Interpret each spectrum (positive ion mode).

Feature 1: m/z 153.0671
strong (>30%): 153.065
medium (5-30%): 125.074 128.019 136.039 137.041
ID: Ion formula probably C7H9N2O2+. Observed at 30 s.

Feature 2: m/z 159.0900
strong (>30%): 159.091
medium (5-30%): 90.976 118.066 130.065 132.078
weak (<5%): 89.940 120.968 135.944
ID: The ion is C10H11N2+. A better scan would help confirm this. Observed at 83 s.

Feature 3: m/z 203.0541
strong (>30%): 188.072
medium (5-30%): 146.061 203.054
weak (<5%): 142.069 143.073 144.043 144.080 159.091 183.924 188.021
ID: Probably not a sample metabolite as such: calcium adduct ion, CaC6H15N2OS+. Observed at 90 s.

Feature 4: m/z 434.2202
strong (>30%): 258.187 [C17H24NO+] 434.219 [precursor]
medium (5-30%): 132.990 136.075 [C8H10NO+] 141.014 184.131 [C10H18NO2+] 199.115 244.122 252.073 259.196 361.206 408.954 432.065
weak (<5%): 171.074 256.899 259.071 264.893 291.881
ID: Tentatively dextrorphan O-glucuronide, CN1CCC23CCCCC2C1Cc1ccc(OC2OC(C(=O)O)C(O)C(O)C2O)cc13 or a related isomer (C23H31NO7, [M+H]+). Observed at 131 s.
Ranked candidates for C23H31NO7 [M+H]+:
  0.59 dextrorphan O-glucuronide, CN1CCC23CCCCC2C1Cc1ccc(OC2OC(C(=O)O)C(O)C(O)C2O)cc13
  0.41 not listed

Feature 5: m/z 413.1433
strong (>30%): 281.100 [C10H13N6O4+]
medium (5-30%): 80.947 136.061 138.069 162.043 264.958 281.063 282.100 324.994 343.020 384.074 401.216 403.206
ID: [M+H]+ of C15H20N6O8; probably N6-Threonylcarbamoyladenosine, CC(O)C(NC(=O)Nc1ncnc2c1ncn2C1OC(CO)C(O)C1O)C(=O)O or a near isomer. Observed at 132 s.
Ranked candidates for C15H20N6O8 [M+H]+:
  0.44 N6-Threonylcarbamoyladenosine, CC(O)C(NC(=O)Nc1ncnc2c1ncn2C1OC(CO)C(O)C1O)C(=O)O
  0.09 CC(O)C(NC(=O)Nc1ncnc2c1ncn2C1(CO)OCC(O)C1O)C(=O)O
  0.08 CC(O)C(NC(=O)Nc1ncnc2c1ncn2C1(O)COC(CO)C1O)C(=O)O
  0.39 not listed

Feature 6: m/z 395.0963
strong (>30%): 219.062 [C10H12NaO4+]
medium (5-30%): 102.045 145.019 163.026 170.021 199.016 210.074 217.045 [C10H10NaO4+] 218.068 237.080 270.965 277.068 335.175 384.997 393.170
weak (<5%): 215.101 218.243 338.295 374.017
ID: Ion formula probably C16H20NaO10+. A better scan would help confirm this. Observed at 142 s.

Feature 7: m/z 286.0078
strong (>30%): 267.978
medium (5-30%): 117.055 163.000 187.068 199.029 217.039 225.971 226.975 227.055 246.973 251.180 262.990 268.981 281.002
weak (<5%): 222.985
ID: Likely inorganic or metal-containing ion. Observed at 152 s.

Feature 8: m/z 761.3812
strong (>30%): 434.204
medium (5-30%): 201.124 229.116 269.127 280.130 389.178 435.208 761.384 [precursor]
weak (<5%): 140.071 [C7H10NO2+] 199.108 215.066 228.053 271.116 274.112 294.105 300.141 337.125 337.183 411.474 417.172 433.286 434.301 436.203 437.115 533.284 534.269 539.532 554.457 620.940 645.643 678.134 702.834 705.559 723.354 742.074 753.420
ID: Ion formula probably C38H54N6NaO9+. Observed at 166 s.

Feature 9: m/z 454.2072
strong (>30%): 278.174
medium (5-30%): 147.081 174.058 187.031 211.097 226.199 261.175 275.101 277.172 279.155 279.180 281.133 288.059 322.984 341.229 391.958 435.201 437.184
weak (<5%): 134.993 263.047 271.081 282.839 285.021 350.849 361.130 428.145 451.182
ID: Precursor loses C6H8O6 to 278.174. No confident formula. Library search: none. Observed at 180 s.

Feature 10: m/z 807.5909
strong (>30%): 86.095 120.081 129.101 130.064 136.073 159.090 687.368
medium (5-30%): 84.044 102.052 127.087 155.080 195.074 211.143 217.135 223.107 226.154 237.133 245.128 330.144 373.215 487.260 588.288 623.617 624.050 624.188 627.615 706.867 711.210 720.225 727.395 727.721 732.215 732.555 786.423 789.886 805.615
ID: Precursor loses C2H5NO2 to 732.555. Fragments with one fitting formula: 86.095 C5H12N+. Possible markers: 86.095 (leucine or isoleucine immonium). No confident formula. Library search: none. Observed at 191 s.

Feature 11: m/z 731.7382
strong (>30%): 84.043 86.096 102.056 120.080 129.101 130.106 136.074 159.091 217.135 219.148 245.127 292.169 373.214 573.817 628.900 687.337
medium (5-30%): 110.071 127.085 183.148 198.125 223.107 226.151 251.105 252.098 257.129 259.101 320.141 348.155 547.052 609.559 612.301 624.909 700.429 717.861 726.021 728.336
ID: Fragments with one fitting formula: 102.056 C4H8NO2+, 86.096 C5H12N+. Possible markers: 86.096 (leucine or isoleucine immonium). Ranked ion formulas (unconfirmed): C48H95N2O2+, score 0.25. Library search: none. Observed at 192 s.

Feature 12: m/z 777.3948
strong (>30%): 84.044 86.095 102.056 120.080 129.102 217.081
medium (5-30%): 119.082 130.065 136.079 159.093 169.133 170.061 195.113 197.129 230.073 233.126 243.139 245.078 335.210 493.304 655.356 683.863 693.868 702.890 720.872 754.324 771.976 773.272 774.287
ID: Fragments with one fitting formula: 102.056 C4H8NO2+, 86.095 C5H12N+. Possible markers: 86.095 (leucine or isoleucine immonium). No confident formula. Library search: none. Observed at 214 s.

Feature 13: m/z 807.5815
strong (>30%): 415.280
medium (5-30%): 129.099 209.098 [C15H13O+] 226.151 235.940 239.201 [C15H27O2+] 252.101 258.973 264.166 307.855 325.178 336.141 344.186 347.030 387.213 395.267 412.346 414.273 415.183 416.293 444.192 486.371 599.015 602.332 605.243 635.337 637.903 678.320 680.916 697.062 734.848 766.091 781.375 784.408 805.486 807.578 [precursor]
ID: Ion formula probably C48H80NaO8+. A better scan would help confirm this. Observed at 249 s.
Ranked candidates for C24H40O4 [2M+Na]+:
  0.16 ChenoDeoxyCholic acid, CC(CCC(=O)O)C1CCC2C3C(O)CC4CC(O)CCC4(C)C3CCC12C
  0.06 COCOC1CC23CCC4C(C)(COC(C)=O)CCCC4(C)C2CCC1(C)C3
  0.04 AKML A, CC1CCCC=CCCCCCCCCC(O)CC=CC(O)CC=CC(=O)O1
  0.04 COC(=O)CC(C)C1CCC2C3C(O)CC4CC(O)CCC4(C)C3CCC12C
  0.03 CCCCCCCCCCCCCCCC1=C(OC)C(=O)C(C)=C(OC)C1=O
  0.67 not listed

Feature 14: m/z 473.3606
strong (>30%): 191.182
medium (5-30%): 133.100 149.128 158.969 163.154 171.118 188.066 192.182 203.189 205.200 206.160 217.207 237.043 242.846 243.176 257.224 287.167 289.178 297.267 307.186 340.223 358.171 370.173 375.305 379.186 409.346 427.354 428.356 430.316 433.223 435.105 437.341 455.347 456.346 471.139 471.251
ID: Ion formula probably C30H49O4+. Some main peaks are unassigned, so the spectrum may be mixed. Observed at 259 s.

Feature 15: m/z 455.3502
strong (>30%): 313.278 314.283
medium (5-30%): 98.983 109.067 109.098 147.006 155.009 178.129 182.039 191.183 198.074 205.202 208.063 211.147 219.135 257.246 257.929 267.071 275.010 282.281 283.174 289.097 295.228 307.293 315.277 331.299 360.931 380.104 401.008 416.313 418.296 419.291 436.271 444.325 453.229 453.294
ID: Ion formula probably C30H47O3+. This ion alone may not settle the call. Some main peaks are unassigned, so the spectrum may be mixed. Observed at 259 s.

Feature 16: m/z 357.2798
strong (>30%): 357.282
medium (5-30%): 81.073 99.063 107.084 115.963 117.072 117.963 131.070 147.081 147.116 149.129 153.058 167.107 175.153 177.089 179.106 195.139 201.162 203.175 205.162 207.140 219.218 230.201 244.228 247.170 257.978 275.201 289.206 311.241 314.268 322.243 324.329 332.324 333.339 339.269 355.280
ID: Precursor loses H2O to 339.269, H2O + NH3 to 322.243. No confident formula. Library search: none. Observed at 296 s.

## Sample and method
Organism: Homo sapiens
MS platform: maXis
Preparation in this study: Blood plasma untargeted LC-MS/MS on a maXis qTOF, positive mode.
Sample: material: blood plasma; time: 480 min after dosing; method: LC-MS/MS positive mode maXis; clinical group: before antibiotics; treatment: probe drugs (omeprazole, dextromethorphan, caffeine, midazolam)
Dataset: INN - Drug Metabolism Blood
Accession: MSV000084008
